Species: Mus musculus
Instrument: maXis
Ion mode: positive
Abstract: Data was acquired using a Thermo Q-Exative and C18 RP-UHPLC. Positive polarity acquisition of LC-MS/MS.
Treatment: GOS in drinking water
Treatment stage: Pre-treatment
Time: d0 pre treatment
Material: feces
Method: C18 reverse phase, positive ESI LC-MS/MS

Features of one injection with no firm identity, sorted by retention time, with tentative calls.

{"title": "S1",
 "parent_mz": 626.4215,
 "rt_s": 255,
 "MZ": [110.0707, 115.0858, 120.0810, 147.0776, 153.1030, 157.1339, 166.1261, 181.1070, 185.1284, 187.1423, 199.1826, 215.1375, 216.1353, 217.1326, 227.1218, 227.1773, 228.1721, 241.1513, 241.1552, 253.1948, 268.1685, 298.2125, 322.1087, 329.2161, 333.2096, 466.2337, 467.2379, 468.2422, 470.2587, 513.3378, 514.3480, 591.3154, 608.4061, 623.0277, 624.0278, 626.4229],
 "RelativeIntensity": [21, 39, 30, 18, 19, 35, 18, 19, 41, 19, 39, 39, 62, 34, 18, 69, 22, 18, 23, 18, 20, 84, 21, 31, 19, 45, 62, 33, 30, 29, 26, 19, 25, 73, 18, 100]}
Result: Small ions: 157.1339 C8H17N2O+, 120.0810 C8H10N+, 115.0858 C5H11N2O+, 110.0707 C5H8N3+. Commonly read as 120.0810 (phenylalanine immonium), 110.0707 (histidine immonium), though other structures fit.

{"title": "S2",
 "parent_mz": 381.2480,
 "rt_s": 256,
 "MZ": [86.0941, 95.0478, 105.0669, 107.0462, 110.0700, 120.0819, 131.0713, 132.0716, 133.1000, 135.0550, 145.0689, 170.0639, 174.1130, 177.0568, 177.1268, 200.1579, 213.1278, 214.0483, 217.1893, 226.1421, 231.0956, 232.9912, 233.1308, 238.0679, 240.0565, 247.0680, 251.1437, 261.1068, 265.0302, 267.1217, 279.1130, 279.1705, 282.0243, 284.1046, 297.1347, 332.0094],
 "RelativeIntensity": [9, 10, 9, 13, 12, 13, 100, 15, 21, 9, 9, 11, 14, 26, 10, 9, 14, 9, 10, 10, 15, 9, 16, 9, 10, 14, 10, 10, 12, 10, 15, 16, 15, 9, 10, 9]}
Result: Small ions: 174.1130 C8H16NO3+.

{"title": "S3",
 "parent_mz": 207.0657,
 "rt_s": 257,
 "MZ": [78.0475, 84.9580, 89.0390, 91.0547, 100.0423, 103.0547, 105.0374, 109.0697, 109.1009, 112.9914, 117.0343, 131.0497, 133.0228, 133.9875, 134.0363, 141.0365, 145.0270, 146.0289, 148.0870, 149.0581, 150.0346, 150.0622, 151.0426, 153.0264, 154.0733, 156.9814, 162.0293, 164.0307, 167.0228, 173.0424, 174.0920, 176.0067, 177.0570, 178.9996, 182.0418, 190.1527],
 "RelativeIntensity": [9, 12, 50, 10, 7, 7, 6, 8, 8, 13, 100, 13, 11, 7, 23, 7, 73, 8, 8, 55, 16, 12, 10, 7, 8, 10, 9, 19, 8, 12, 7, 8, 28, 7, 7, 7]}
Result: The ion is C11H11O4+. A better scan would help confirm this.

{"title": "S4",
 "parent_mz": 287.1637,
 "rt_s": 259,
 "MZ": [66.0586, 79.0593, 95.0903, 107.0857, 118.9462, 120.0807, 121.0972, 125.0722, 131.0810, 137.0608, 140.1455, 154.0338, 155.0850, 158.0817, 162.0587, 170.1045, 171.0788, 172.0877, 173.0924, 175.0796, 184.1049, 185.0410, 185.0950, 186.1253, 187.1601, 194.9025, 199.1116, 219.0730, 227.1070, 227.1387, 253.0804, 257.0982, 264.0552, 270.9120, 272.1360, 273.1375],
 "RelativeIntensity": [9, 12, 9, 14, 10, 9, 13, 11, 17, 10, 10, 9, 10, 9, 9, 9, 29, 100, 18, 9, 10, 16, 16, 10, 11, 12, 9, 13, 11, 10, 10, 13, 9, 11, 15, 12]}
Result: Tentative composition C18H23O3+. Much of the strong signal is not assigned to this ion.

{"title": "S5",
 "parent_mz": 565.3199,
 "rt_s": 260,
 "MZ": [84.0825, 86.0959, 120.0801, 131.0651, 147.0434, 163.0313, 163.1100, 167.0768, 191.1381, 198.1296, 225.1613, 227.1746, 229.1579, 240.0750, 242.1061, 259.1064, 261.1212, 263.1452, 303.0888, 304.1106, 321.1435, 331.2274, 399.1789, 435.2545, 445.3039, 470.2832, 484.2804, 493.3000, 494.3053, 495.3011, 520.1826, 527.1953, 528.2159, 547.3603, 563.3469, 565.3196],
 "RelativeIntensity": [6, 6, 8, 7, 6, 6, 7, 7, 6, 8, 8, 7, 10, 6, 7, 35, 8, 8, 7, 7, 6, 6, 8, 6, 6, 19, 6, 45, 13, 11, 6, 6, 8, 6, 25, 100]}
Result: Small ions: 120.0801 C8H10N+, 86.0959 C5H12N+. Commonly read as 120.0801 (phenylalanine immonium), though other structures fit.

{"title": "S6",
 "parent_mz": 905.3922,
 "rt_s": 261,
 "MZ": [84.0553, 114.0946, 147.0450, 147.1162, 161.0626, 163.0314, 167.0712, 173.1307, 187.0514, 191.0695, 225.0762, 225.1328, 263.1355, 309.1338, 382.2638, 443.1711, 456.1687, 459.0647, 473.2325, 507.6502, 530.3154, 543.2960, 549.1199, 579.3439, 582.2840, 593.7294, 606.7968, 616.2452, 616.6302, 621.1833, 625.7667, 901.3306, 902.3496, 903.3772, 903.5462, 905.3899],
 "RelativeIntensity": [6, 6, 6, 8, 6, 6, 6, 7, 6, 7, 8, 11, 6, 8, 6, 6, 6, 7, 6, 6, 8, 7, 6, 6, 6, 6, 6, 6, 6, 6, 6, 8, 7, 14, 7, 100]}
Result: Tentative composition C49H54N8NaO8+. A better scan would help confirm this.
Candidates for C49H54N8O8 [M+Na]+, with the chance of each: Velpatasvir, COCC1CC(c2ncc(-c3ccc4c(c3)COc3cc5c(ccc6nc(C7CCC(C)N7C(=O)C(NC(=O)OC)C(C)C)[nH]c65)cc3-4)[nH]2)N(C(=O)C(NC(=O)OC)c2ccccc2)C1 (0.30); COCC1CC(c2ncc(-c3ccc4c(c3)COc3cc5c(ccc6[nH]c(C7CC(C)CN7C(=O)C(NC(=O)OC)C(C)C)nc65)cc3-4)[nH]2)N(C(=O)C(NC(=O)OC)c2ccccc2)C1 (0.10); something else (0.60)
Peak formulas, by exact mass: 84.0553 = C3H6N3+; 147.1162 = C11H15+; 167.0712 = C10H10NNa+•; 191.0695 = C11H11O3+; 549.1199 = C33H17N4O5+; 905.3899 = C49H54N8NaO8+ (precursor)

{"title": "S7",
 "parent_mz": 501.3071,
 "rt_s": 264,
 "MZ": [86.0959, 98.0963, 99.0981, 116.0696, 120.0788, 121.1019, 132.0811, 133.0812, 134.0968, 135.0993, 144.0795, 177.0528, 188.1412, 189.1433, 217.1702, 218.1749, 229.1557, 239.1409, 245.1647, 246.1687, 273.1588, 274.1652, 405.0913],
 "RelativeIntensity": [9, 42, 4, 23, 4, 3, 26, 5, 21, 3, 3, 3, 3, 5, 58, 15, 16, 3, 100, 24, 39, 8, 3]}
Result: Small ions: 134.0968 C9H12N+, 132.0811 C9H10N+, 98.0963 C6H12N+, 86.0959 C5H12N+.

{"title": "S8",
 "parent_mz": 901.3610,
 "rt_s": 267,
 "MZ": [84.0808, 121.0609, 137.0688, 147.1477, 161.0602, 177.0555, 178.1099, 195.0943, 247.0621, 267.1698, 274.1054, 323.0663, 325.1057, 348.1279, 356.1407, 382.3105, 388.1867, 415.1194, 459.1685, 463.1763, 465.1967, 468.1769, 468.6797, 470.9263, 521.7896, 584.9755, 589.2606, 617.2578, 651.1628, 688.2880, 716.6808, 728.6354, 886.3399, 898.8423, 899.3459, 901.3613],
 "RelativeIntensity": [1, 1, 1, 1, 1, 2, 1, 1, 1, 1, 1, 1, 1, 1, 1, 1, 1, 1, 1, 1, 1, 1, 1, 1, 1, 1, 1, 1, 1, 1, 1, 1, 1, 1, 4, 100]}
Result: Tentative composition C48H54N4NaO12+. This ion alone may not settle the call.
Peak formulas, by exact mass: 84.0808 = C5H10N+; 121.0609 = C3H9N2O3+; 137.0688 = C5H10N2NaO+; 161.0602 = C10H9O2+; 177.0555 = C10H9O3+; 178.1099 = C10H14N2O+•; 267.1698 = C14H23N2O3+; 274.1054 = C13H17NNaO4+; 382.3105 = C26H40NO+; 886.3399 = C47H51N4NaO12+•; 901.3613 = C48H54N4NaO12+ (precursor)
